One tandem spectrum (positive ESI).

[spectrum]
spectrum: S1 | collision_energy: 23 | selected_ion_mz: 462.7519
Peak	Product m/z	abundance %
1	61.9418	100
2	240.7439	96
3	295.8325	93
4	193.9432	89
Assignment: Reads as inorganic or metal-containing ion. tR 22.7 min.

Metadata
Organism or sample type: Homo sapiens
MS platform: Thermo Orbitrap Exploris 240
Material: cultured fibroblast cells
Strain: HFF-hTERT fibroblasts
Treatment: mock infection
Time: 24 hours post infection
This injection: chromatography: Reversed phase; Phenomenex Kinetex C18 (100 x 2.1mm,2.6um); infection status: Uninfected
Project: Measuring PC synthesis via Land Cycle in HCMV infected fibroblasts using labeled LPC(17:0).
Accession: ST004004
